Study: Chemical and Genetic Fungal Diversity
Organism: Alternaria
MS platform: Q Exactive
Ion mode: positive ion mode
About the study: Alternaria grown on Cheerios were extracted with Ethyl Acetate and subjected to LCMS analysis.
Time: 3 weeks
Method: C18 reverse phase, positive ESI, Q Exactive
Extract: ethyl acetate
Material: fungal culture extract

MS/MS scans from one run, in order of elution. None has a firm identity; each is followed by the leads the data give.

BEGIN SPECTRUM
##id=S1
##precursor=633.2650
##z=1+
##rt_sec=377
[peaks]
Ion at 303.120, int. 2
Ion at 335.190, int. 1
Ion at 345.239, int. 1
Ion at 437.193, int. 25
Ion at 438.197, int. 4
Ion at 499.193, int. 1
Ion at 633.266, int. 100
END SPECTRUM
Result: No confident formula. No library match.

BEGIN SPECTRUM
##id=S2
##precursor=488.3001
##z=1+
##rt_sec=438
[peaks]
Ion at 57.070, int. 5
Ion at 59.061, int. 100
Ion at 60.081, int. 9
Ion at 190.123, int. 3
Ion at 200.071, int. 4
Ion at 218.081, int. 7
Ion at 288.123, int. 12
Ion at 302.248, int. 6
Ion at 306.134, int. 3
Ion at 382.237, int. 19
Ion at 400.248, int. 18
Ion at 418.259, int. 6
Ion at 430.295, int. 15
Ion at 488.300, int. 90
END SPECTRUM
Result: Best ion formula, uncertain: C28H42NO6+. This ion alone may not settle the call.

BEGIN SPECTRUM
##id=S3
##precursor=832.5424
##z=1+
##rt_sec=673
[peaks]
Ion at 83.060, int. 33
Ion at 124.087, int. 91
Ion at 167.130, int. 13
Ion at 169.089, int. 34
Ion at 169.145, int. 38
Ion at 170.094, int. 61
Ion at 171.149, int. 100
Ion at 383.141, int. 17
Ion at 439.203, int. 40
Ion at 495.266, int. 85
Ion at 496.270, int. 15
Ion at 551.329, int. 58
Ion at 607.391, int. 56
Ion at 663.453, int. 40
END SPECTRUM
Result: Fragments with one fitting formula: 171.149 C9H19N2O+, 169.145 C8H17N4+, 167.130 C8H15N4+, 124.087 C6H10N3+, 83.060 C4H7N2+. No confident formula. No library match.

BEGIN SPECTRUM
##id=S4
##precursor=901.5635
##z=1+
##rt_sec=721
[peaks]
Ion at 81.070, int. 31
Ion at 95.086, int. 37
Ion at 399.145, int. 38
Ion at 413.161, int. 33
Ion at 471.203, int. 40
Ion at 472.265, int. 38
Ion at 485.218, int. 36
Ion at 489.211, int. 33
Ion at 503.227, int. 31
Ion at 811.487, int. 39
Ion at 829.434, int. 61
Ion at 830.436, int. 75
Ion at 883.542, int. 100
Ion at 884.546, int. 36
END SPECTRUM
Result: Fragments with one fitting formula: 95.086 C7H11+, 81.070 C6H9+. No confident formula. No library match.
